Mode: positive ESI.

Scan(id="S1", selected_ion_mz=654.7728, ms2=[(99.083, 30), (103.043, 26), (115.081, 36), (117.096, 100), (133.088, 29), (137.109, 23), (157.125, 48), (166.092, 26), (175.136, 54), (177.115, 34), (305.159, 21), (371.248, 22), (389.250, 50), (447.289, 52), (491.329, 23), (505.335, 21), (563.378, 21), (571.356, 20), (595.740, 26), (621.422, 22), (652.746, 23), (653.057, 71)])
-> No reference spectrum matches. No formula scored well. Observed at 525 s.

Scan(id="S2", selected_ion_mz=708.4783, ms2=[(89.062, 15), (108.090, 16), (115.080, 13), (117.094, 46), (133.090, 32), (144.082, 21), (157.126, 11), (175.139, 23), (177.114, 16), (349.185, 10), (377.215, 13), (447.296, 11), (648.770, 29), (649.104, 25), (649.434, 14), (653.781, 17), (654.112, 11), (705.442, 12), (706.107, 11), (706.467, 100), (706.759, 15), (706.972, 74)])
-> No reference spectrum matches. No formula scored well. Observed at 544 s.

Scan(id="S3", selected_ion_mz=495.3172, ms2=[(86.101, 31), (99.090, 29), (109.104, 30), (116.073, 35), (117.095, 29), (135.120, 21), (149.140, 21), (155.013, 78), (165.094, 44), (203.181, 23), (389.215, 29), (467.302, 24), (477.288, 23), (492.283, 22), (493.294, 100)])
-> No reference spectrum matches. No formula scored well. Observed at 432 s.

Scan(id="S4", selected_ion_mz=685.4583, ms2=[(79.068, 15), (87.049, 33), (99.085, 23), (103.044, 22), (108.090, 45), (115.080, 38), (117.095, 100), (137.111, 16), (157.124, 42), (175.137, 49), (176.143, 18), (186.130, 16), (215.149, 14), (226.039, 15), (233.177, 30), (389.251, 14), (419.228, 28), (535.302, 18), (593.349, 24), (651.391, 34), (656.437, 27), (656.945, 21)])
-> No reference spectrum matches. No formula scored well. Observed at 491 s.

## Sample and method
Organism: Mus musculus
Mass spectrometer: impact
Preparation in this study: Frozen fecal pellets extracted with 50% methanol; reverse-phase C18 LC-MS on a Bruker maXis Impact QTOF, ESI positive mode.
Sample metadata: treatment: Trypanosoma cruzi infection (CL+Luc); material: feces; latitude and longitude as deposited: 32.84 N, 117.26 W; time: day 14 post-infection; infection phase: post; health: Chagas disease (infected); method: LC-MS C18 positive ESI, maXis Impact; extract: 50% methanol
